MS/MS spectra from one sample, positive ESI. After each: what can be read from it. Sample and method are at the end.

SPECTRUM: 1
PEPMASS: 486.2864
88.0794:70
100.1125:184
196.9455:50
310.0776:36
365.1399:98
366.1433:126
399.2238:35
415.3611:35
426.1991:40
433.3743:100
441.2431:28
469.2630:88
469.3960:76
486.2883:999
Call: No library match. No confident formula. Precursor loses NH3 to 469.2630. Fragments with one fitting formula: 100.1125 C6H14N+. Retention 1.0 min.

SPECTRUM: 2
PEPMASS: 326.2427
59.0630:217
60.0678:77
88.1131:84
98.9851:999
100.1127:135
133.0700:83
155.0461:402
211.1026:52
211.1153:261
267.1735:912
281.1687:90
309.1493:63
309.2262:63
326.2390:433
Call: Ion formula probably C15H37NO4P+. (p = 0.54). Retention 1.1 min.
Chance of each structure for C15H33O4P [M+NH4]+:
dibutyl heptyl phosphate, CCCCCCCOP(=O)(OCCCC)OCCCC, p=0.21
not listed, p=0.79
Assigned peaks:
98.9851 H4O4P+
155.0461 C4H12O4P+
267.1735 C12H28O4P+ loss of C3H9N

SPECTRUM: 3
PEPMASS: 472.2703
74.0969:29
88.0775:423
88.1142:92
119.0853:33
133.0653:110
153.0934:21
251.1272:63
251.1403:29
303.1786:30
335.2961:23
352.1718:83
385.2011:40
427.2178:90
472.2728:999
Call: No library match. No confident formula. Fragments with one fitting formula: 119.0853 C9H11+, 74.0969 C4H12N+. Retention 0.9 min.

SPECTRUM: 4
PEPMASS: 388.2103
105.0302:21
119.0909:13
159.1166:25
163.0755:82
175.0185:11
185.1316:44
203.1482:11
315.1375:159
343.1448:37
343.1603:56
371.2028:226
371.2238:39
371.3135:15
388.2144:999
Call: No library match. No confident formula. Precursor loses C8H13NO5 to 185.1316. Fragments with one fitting formula: 159.1166 C12H15+. Retention 1.0 min.

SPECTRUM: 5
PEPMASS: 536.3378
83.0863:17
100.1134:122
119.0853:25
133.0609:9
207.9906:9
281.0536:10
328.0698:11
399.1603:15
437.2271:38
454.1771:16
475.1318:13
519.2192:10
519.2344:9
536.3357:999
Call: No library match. No confident formula. Fragments with one fitting formula: 119.0853 C9H11+, 100.1134 C6H14N+, 83.0863 C6H11+. Retention 0.9 min.

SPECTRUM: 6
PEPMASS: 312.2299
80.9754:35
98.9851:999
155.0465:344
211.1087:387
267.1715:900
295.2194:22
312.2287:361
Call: Ion C14H35NO4P+, likely [M+NH4]+ of C14H31O4P; structure open. Likely class: Organic phosphoric acids and derivatives. (p = 0.71). Retention 1.1 min.
Chance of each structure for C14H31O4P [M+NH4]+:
dibutyl hexyl phosphate, CCCCCCOP(=O)(OCCCC)OCCCC, p=0.11
butyl ethyl octyl phosphate, CCCCCCCCOP(=O)(OCC)OCCCC, p=0.04
not listed, p=0.85
Assigned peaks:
98.9851 H4O4P+
155.0465 C4H12O4P+
211.1087 C8H20O4P+
267.1715 C12H28O4P+ loss of C2H7N
312.2287 C14H35NO4P+ (precursor)

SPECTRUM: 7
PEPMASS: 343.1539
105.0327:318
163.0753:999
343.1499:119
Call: Tentatively Di(propylene glycol) dibenzoate, CC(COCC(C)OC(=O)c1ccccc1)OC(=O)c1ccccc1 (C20H22O5, [M+H]+). Likely class: Benzene and substituted derivatives. (p = 0.69). Retention 0.9 min.
Chance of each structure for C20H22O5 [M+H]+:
Di(propylene glycol) dibenzoate, CC(COCC(C)OC(=O)c1ccccc1)OC(=O)c1ccccc1, p=0.69
2-(2-benzoyloxypropoxy)propyl benzoate, CC(COC(=O)c1ccccc1)OCC(C)OC(=O)c1ccccc1, p=0.09
3-(3-benzoyloxypropoxy)propyl benzoate, O=C(OCCCOCCCOC(=O)c1ccccc1)c1ccccc1, p=0.08
2-(1-benzoyloxypropan-2-yloxy)propyl benzoate, CC(COC(=O)c1ccccc1)OC(C)COC(=O)c1ccccc1, p=0.08
not listed, p=0.06
Assigned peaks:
105.0327 C7H5O+
163.0753 C10H11O2+

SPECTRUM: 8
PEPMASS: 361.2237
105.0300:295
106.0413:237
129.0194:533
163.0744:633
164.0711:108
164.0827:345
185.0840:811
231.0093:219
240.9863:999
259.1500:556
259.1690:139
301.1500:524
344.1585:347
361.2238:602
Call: Ion formula C18H33O7+; adduct and structure open. Some main peaks are unassigned, so the spectrum may be mixed. Retention 1.1 min.

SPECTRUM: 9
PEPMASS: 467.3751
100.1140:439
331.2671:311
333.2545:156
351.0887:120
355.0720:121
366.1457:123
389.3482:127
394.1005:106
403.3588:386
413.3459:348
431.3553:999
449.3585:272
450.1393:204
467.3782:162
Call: Ion formula probably C28H51O5+. A better scan would help confirm this. Retention 1.0 min.

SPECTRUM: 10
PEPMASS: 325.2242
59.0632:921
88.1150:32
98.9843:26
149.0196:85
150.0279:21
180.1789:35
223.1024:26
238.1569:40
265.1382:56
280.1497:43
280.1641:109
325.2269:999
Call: Ion formula C14H34N2O4P+; adduct and structure open. This ion alone may not settle the call. Retention 1.1 min.

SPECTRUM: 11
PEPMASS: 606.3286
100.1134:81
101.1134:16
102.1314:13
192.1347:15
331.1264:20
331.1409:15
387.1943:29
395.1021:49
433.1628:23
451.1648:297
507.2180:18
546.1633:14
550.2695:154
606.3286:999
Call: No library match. No confident formula. Precursor loses C4H8 to 550.2695. Fragments with one fitting formula: 100.1134 C6H14N+. Retention 1.0 min.

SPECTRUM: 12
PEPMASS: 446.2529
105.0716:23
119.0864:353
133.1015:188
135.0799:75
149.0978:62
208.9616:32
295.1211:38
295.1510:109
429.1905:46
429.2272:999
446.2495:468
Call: Ion formula probably C25H36NO6+. This ion alone may not settle the call. (p = 0.65). Retention 0.8 min.
Assigned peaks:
119.0864 C9H11+
133.1015 C10H13+
135.0799 C9H11O+
429.2272 C25H33O6+ loss of NH3
446.2495 C25H36NO6+ (precursor)

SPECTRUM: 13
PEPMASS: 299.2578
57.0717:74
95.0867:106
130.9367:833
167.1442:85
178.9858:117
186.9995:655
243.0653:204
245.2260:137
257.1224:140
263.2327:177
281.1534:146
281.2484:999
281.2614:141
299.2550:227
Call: Ion C18H35O3+, likely [M+H]+ of C18H34O3; structure open. Retention 1.1 min.

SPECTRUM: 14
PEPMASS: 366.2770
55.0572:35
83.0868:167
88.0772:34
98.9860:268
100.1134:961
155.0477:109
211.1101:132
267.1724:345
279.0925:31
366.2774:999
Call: Ion formula probably C18H41NO4P+. Likely class: Organic phosphoric acids and derivatives. (p = 0.69). Retention 1.0 min.
Assigned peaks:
83.0868 C6H11+
100.1134 C6H14N+
155.0477 C4H12O4P+
211.1101 C8H20O4P+
267.1724 C12H28O4P+ loss of C6H13N
366.2774 C18H41NO4P+ (precursor)

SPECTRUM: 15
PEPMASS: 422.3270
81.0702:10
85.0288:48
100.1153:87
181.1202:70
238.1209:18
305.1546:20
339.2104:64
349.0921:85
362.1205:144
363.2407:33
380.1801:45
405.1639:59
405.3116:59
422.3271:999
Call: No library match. No confident formula. Fragments with one fitting formula: 85.0288 C4H5O2+, 81.0702 C6H9+. Retention 1.1 min.

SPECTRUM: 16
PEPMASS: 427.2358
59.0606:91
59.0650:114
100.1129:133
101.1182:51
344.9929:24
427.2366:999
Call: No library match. No confident formula. Fragments with one fitting formula: 100.1129 C6H14N+, 59.0606 C2H7N2+. Retention 1.1 min.

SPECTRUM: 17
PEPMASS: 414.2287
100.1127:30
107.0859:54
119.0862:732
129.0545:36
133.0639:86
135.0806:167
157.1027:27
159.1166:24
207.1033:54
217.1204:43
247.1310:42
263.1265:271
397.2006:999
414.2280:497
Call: Ion C24H32NO5+, likely [M+NH4]+ of C24H28O5; structure open. (p = 0.88). Retention 0.9 min.
Assigned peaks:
107.0859 C8H11+
119.0862 C9H11+
133.0639 C9H9O+
135.0806 C9H11O+
207.1033 C12H15O3+
263.1265 C15H19O4+
397.2006 C24H29O5+ loss of NH3
414.2280 C24H32NO5+ (precursor)

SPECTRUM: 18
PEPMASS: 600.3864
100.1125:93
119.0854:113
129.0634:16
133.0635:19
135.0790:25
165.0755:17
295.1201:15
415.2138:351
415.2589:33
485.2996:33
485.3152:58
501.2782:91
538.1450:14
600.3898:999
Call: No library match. No confident formula. Fragments with one fitting formula: 119.0854 C9H11+, 100.1125 C6H14N+. Retention 0.9 min.

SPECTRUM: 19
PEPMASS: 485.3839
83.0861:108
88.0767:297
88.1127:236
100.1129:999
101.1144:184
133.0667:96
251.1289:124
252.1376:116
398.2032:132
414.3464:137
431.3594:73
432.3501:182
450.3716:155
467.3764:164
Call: Ion formula probably C28H53O6+. This ion alone may not settle the call. Retention 0.8 min.

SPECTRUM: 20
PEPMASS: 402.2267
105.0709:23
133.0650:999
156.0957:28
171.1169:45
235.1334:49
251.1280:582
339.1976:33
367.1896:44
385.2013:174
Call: Ion formula probably C23H32NO5+. (p = 0.67). Retention 0.9 min.
Assigned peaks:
133.0650 C9H9O+
171.1169 C13H15+
235.1334 C14H19O3+
251.1280 C14H19O4+
367.1896 C23H27O4+ loss of H2O + NH3
385.2013 C23H29O5+ loss of NH3

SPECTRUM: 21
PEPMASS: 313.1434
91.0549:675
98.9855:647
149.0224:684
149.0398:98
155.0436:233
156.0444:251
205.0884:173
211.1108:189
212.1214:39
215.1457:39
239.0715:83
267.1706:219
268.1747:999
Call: Ion formula C19H21O4+; adduct and structure open. Possibly formed in the source. Some main peaks are unassigned, so the spectrum may be mixed. Retention 1.1 min.

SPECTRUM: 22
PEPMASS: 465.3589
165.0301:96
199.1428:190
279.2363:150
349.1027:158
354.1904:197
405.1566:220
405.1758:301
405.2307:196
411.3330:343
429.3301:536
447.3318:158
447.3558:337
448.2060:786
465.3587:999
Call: Ion formula probably C28H49O5+. A better scan would help confirm this. Retention 0.9 min.

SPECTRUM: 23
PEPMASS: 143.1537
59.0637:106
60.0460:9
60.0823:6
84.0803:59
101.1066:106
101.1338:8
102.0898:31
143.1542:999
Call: Ion C8H19N2+, likely [M+H]+ of C8H18N2; structure open. Likely class: Organonitrogen compounds. (p = 0.87). Retention 1.1 min.
Chance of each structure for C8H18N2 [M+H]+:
N,N'-di(propan-2-yl)ethene-1,2-diamine, CC(C)NC=CNC(C)C, p=0.06
N,N'-di(propan-2-yl)ethanimidamide, CC(=NC(C)C)NC(C)C, p=0.06
not listed, p=0.88
Assigned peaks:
84.0803 C5H10N+ loss of C3H9N
101.1066 C5H13N2+ loss of C3H6
101.1338 C7H17+ loss of CH2N2
143.1542 C8H19N2+ (precursor)

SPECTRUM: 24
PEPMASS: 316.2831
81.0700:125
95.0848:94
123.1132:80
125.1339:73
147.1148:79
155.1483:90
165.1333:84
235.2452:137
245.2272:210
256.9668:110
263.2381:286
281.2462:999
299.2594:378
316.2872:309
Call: Ion C18H38NO3+, likely [M+NH4]+ of C18H34O3; structure open. Likely class: Fatty Acyls. A better scan would help confirm this. (p = 0.90). Retention 1.1 min.
Chance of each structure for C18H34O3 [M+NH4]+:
10-Oxooctadecanoic acid, CCCCCCCCC(=O)CCCCCCCCC(=O)O, p=0.13
12-Oxooctadecanoic acid, CCCCCCC(=O)CCCCCCCCCCC(=O)O, p=0.12
5-Ketostearic acid, CCCCCCCCCCCCCC(=O)CCCC(=O)O, p=0.10
8-oxo-octadecanoic acid, CCCCCCCCCCC(=O)CCCCCCC(=O)O, p=0.06
9-Oxooctadecanoic acid, CCCCCCCCCC(=O)CCCCCCCC(=O)O, p=0.06
not listed, p=0.53
Assigned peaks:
81.0700 C6H9+
95.0848 C7H11+
125.1339 C9H17+
245.2272 C18H29+ loss of H9NO3
263.2381 C18H31O+ loss of 2 H2O + NH3
281.2462 C18H33O2+ loss of H2O + NH3
299.2594 C18H35O3+ loss of NH3
316.2872 C18H38NO3+ (precursor)

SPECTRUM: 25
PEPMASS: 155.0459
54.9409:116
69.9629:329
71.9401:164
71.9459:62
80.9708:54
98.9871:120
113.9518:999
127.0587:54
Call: Reads as inorganic or metal-containing ion. (p = 0.80). Retention 1.0 min.

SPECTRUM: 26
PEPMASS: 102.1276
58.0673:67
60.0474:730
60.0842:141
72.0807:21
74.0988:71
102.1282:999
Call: Ion formula probably C6H16N+. Retention 1.1 min.

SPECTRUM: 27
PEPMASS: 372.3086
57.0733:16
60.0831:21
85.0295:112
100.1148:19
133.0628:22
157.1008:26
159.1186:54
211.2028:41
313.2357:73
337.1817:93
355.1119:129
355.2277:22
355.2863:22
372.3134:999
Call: Ion formula probably C21H42NO4+. Retention 1.0 min.

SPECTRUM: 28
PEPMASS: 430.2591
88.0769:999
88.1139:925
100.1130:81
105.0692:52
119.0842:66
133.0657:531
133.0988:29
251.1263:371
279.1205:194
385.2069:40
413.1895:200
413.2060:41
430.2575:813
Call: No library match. No confident formula. Fragments with one fitting formula: 100.1130 C6H14N+, 88.0769 C4H10NO+. Retention 1.0 min.

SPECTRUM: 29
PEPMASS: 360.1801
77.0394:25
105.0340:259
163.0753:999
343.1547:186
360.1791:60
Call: [M+NH4]+ of C20H22O5; a weak lead is Di(propylene glycol) dibenzoate, CC(COCC(C)OC(=O)c1ccccc1)OC(=O)c1ccccc1 or something close to it. (p = 0.58). Retention 0.9 min.
Chance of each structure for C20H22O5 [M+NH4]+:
Di(propylene glycol) dibenzoate, CC(COCC(C)OC(=O)c1ccccc1)OC(=O)c1ccccc1, p=0.40
3-(3-benzoyloxypropoxy)propyl benzoate, O=C(OCCCOCCCOC(=O)c1ccccc1)c1ccccc1, p=0.08
2-(2-benzoyloxypropoxy)propyl benzoate, CC(COC(=O)c1ccccc1)OCC(C)OC(=O)c1ccccc1, p=0.04
2-(1-benzoyloxypropan-2-yloxy)propyl benzoate, CC(COC(=O)c1ccccc1)OC(C)COC(=O)c1ccccc1, p=0.03
not listed, p=0.45
Assigned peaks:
105.0340 C7H5O+
163.0753 C10H11O2+
343.1547 C20H23O5+ loss of NH3
360.1791 C20H26NO5+ (precursor)

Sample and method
Source: Homo sapiens
Run details: clinical group: scleroderma with PAH; treatment: rest; method: reversed-phase LC-MS, positive mode, QTOF; material: plasma
Study: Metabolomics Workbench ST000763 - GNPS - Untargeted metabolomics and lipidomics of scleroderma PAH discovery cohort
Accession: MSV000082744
